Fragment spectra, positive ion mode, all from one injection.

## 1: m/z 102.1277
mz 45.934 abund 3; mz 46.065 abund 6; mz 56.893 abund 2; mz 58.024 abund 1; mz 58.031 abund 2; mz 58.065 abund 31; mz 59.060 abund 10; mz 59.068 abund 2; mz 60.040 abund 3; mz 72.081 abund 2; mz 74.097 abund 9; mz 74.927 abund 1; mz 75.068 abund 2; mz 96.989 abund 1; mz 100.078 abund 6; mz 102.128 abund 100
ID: [M+H]+ of C6H15N; best candidate, uncertain: Triethylamine, CCN(CC)CC. Likely class: Organonitrogen compounds. This scan alone may not settle the call. Confidence 0.61. RT = 11.1 min.
Ranked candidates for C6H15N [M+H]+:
- Triethylamine, CCN(CC)CC (0.61)
- other (0.39)
Assigned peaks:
- m/z 102.128 C6H16N+ (precursor)
- m/z 74.097 C4H12N+ loss of C2H4
- m/z 72.081 C4H10N+ loss of C2H6
- m/z 58.065 C3H8N+ loss of C3H8
- m/z 46.065 C2H8N+ loss of C4H8

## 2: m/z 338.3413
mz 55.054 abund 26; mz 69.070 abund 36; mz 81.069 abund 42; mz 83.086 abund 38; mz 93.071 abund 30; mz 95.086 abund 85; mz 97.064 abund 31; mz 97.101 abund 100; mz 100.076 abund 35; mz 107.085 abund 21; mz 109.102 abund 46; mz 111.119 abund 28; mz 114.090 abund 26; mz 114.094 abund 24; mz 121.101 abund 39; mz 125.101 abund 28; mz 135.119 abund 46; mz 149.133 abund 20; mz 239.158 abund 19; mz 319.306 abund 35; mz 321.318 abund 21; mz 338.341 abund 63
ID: Likely the lipid FA 22:1 amide (C22H43NO, [M+H]+). Confidence 0.89. RT = 11.2 min.
Assigned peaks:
- m/z 149.133 C11H17+
- m/z 121.101 C9H13+
- m/z 109.102 C8H13+
- m/z 107.085 C8H11+
- m/z 100.076 C5H10NO+
- m/z 97.101 C7H13+
- m/z 97.064 C6H9O+
- m/z 95.086 C7H11+
- m/z 93.071 C7H9+
- m/z 83.086 C6H11+
- m/z 81.069 C6H9+
- m/z 69.070 C5H9+
- m/z 55.054 C4H7+

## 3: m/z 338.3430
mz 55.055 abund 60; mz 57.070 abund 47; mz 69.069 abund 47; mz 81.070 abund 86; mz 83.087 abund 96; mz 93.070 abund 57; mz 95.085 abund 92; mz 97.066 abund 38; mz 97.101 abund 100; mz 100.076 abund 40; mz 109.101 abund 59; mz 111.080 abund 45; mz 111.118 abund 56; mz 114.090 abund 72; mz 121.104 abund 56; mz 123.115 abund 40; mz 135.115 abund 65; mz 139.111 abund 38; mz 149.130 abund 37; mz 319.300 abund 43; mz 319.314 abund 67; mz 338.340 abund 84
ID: Likely formula C22H43NO ([M+H]+, ion C22H44NO+). RT = 11.2 min

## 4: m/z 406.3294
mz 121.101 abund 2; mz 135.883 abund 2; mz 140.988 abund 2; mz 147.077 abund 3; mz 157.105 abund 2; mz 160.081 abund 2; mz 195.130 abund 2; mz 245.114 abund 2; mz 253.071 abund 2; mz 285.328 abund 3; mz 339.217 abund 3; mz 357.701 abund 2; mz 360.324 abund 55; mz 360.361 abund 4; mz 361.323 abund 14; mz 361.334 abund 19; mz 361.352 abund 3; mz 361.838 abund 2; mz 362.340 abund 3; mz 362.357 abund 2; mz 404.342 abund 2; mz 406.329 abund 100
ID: Neutral losses: CH2O2 to 360.324. Low-mass fragments fit 147.077 C5H11N2O3+. RT = 11.2 min

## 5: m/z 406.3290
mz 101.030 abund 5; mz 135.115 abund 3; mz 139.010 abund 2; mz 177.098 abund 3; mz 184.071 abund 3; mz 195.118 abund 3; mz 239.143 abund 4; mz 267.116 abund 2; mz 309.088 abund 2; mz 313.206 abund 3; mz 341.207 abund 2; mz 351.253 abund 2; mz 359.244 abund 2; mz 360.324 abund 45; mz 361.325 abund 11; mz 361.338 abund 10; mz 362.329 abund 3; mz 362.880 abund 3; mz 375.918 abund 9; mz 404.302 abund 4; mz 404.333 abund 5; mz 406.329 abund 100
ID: The ion is C25H44NO3+. This scan alone may not settle the call. Confidence 0.95. RT = 11.2 min.
Assigned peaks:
- m/z 406.329 C25H44NO3+ (precursor)
- m/z 360.324 C24H42NO+ loss of CH2O2
- m/z 195.118 C15H15+

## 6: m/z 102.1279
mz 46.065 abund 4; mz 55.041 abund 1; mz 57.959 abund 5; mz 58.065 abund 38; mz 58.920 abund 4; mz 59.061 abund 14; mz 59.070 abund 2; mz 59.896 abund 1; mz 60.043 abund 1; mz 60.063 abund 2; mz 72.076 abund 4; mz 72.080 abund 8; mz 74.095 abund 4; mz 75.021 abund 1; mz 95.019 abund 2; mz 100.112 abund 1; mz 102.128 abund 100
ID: [M+H]+ of C6H15N; best candidate, uncertain: Triethylamine, CCN(CC)CC. Likely class: Organonitrogen compounds. This scan alone may not settle the call. Confidence 0.59. RT = 11.2 min.
Ranked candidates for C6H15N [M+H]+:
- Triethylamine, CCN(CC)CC (0.59)
- other (0.41)
Assigned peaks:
- m/z 102.128 C6H16N+ (precursor)
- m/z 72.080 C4H10N+ loss of C2H6
- m/z 58.065 C3H8N+ loss of C3H8
- m/z 46.065 C2H8N+ loss of C4H8

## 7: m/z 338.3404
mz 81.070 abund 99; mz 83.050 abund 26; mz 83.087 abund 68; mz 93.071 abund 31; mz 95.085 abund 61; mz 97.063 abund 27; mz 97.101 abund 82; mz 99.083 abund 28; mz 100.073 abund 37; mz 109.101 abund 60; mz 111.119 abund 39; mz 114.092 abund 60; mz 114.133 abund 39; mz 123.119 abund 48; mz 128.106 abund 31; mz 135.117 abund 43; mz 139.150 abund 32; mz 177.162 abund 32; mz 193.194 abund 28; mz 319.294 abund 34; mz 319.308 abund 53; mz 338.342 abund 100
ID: Tentatively the lipid FA 22:1 amide (C22H43NO, [M+H]+). RT = 11.2 min

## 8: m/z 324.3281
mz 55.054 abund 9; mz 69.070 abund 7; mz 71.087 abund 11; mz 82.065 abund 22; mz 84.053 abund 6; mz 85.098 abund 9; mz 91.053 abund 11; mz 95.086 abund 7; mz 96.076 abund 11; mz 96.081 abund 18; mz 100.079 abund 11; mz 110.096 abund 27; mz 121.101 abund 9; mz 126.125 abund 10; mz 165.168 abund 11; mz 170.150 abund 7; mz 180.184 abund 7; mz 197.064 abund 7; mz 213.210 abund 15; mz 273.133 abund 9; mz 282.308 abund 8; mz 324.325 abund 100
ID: Low-mass fragments fit 121.101 C9H13+, 110.096 C7H12N+, 96.081 C6H10N+, 95.086 C7H11+, 82.065 C5H8N+, 69.070 C5H9+, 55.054 C4H7+. RT = 11.2 min

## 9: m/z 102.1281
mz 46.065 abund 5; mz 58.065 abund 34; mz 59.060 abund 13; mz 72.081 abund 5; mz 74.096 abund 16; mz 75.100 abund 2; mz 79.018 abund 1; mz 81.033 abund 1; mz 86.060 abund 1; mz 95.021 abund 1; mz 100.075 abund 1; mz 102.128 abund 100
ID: Likely Triethylamine, CCN(CC)CC (C6H15N, [M+H]+). Likely class: Organonitrogen compounds. Confidence 0.82. RT = 11.3 min.
Ranked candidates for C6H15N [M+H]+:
- Triethylamine, CCN(CC)CC (0.82)
- other (0.18)
Assigned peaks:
- m/z 102.128 C6H16N+ (precursor)
- m/z 74.096 C4H12N+ loss of C2H4
- m/z 72.081 C4H10N+ loss of C2H6
- m/z 58.065 C3H8N+ loss of C3H8
- m/z 46.065 C2H8N+ loss of C4H8

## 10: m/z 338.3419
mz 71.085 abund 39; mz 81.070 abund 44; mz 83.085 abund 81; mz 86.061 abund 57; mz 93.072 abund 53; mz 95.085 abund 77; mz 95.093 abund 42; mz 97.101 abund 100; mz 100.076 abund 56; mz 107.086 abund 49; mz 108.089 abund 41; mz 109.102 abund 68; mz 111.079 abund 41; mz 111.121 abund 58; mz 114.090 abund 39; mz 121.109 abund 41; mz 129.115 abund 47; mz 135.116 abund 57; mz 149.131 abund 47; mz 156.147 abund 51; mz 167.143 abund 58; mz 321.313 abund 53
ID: Ranked ion formulas (unconfirmed): C22H44NO+ (48% of fragment height). The first would be C22H43NO as [M+H]+. If C22H44NO+: assigned ions: 167.143 C11H19O+, 109.102 C8H13+, 107.086 C8H11+, 100.076 C5H10NO+, 97.101 C7H13+, 95.085 C7H11+, 83.085 C6H11+, 81.070 C6H9+, 71.085 C5H11+. RT = 11.3 min

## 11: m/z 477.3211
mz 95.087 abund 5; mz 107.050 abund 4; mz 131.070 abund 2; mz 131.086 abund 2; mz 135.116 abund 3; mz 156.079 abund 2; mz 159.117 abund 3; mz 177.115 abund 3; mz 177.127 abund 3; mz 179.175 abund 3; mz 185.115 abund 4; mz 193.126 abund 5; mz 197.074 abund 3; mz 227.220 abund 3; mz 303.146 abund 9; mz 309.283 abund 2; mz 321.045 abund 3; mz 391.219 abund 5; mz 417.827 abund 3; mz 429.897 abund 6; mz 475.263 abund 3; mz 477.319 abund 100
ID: Best ion formula, uncertain: C28H45O6+. RT = 11.3 min

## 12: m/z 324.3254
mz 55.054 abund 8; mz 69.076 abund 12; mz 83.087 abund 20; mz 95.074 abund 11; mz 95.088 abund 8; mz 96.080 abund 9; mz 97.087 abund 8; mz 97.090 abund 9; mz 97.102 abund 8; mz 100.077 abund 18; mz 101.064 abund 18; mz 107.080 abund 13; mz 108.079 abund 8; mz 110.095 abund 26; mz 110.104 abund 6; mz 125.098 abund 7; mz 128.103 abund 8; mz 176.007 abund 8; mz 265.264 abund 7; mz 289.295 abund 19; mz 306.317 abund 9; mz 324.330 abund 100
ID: Low-mass fragments fit 97.102 C7H13+, 55.054 C4H7+. RT = 11.3 min

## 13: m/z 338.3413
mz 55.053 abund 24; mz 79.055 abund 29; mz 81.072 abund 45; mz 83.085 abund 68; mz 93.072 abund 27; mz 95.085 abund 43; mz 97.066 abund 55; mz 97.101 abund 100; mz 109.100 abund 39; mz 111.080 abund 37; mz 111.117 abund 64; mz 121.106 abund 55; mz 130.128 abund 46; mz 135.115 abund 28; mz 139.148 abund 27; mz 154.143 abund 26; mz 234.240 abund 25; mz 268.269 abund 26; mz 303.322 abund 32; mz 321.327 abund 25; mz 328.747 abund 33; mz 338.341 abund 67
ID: Tentatively the lipid FA 22:1 amide (C22H43NO, [M+H]+). RT = 11.3 min

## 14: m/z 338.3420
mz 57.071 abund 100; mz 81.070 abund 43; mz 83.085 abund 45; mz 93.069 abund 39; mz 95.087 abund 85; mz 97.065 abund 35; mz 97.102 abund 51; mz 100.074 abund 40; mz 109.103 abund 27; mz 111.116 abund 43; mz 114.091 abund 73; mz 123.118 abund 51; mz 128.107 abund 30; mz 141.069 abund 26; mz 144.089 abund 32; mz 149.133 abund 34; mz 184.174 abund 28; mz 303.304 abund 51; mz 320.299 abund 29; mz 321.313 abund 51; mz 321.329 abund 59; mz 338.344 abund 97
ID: The ion is C22H44NO+. RT = 11.4 min

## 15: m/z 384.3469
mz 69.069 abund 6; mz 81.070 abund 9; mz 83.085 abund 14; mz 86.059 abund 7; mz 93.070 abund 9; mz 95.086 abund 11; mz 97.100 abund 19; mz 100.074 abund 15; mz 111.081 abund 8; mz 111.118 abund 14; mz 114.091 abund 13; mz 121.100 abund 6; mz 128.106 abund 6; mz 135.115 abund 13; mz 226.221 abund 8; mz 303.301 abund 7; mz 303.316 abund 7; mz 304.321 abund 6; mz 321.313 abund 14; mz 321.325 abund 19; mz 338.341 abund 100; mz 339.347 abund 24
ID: Likely formula C23H45NO3 ([M+H]+, ion C23H46NO3+). Confidence 0.72. RT = 11.4 min.
Assigned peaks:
- m/z 338.341 C22H44NO+ loss of CH2O2
- m/z 128.106 C7H14NO+
- m/z 114.091 C6H12NO+
- m/z 111.118 C8H15+
- m/z 111.081 C7H11O+
- m/z 95.086 C7H11+
- m/z 93.070 C7H9+
- m/z 83.085 C6H11+
- m/z 81.070 C6H9+
- m/z 69.069 C5H9+

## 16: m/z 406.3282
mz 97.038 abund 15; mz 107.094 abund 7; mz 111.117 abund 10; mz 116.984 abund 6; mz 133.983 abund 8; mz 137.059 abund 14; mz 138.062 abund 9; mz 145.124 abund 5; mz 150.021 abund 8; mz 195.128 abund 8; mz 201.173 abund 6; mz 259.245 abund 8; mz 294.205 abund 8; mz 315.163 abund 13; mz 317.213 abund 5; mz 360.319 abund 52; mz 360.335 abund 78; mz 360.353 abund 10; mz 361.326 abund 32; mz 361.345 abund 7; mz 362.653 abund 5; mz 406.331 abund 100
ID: Best ion formula, uncertain: C23H45NNaO3+. RT = 11.4 min

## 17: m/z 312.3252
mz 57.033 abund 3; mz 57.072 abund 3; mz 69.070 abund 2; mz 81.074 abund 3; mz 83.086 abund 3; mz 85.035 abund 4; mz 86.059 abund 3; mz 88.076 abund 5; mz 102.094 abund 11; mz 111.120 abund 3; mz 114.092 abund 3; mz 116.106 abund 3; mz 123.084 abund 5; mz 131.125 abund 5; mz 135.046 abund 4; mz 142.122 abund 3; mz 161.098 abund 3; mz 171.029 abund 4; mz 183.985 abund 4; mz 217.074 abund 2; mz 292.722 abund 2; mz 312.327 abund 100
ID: The ion is C20H42NO+. This scan alone may not settle the call. RT = 11.4 min

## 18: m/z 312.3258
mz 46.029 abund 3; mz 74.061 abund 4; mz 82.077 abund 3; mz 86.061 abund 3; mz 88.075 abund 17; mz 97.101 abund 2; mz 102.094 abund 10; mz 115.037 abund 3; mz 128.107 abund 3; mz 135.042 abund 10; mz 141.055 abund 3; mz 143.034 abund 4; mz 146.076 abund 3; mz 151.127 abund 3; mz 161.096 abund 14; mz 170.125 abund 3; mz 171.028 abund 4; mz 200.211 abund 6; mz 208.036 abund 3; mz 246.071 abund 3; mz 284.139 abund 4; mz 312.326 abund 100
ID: The ion is C20H42NO+. This scan alone may not settle the call. RT = 11.4 min

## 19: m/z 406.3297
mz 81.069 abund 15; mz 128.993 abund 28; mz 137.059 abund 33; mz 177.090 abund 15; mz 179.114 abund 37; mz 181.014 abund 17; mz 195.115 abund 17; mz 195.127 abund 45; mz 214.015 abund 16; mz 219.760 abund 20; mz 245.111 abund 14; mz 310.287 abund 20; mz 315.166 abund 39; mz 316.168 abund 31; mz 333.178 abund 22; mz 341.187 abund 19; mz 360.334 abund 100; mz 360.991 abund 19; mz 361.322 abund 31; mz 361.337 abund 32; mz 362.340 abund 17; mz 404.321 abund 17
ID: Neutral losses: CO2 to 362.340. Low-mass fragments fit 81.069 C6H9+. RT = 11.4 min

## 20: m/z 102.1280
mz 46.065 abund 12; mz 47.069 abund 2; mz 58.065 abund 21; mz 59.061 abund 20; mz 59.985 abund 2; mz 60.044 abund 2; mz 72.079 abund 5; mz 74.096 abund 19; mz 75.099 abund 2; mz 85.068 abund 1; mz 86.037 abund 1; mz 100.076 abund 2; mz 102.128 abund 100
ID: Best ion formula, uncertain: C6H16N+. This spectrum alone may not be enough to confirm it. Confidence 0.62. RT = 11.4 min.
Ranked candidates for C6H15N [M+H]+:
- Triethylamine, CCN(CC)CC (0.44)
- other (0.56)
Assigned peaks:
- m/z 102.128 C6H16N+ (precursor)
- m/z 74.096 C4H12N+ loss of C2H4
- m/z 58.065 C3H8N+ loss of C3H8
- m/z 46.065 C2H8N+ loss of C4H8

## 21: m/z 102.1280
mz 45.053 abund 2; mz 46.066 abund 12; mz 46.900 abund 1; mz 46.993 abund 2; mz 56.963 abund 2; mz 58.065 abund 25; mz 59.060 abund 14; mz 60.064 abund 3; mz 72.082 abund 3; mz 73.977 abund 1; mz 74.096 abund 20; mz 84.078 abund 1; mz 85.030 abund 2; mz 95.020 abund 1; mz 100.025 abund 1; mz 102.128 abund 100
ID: Neutral losses: C2H4 to 74.096, C4H8 to 46.066. Low-mass fragments fit 74.096 C4H12N+, 58.065 C3H8N+, 46.066 C2H8N+. RT = 11.4 min

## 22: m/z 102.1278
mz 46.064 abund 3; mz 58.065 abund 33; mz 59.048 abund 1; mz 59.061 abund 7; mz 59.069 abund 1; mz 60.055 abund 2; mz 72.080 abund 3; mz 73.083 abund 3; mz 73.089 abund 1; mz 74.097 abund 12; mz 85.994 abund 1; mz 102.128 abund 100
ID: Likely Triethylamine, CCN(CC)CC (C6H15N, [M+H]+). Confidence 0.82. RT = 11.5 min.
Ranked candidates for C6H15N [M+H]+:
- Triethylamine, CCN(CC)CC (0.82)
- other (0.18)
Assigned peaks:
- m/z 102.128 C6H16N+ (precursor)
- m/z 74.097 C4H12N+ loss of C2H4
- m/z 72.080 C4H10N+ loss of C2H6
- m/z 58.065 C3H8N+ loss of C3H8
- m/z 46.064 C2H8N+ loss of C4H8

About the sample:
Organism: Dictyotales
MS platform: UHPLC-ESI-MS qTof
Preparation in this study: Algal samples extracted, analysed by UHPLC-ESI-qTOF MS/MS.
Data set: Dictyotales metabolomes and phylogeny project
Keywords: Dictyotales, Biogeography, Chemotaxonomy, Phylogeny
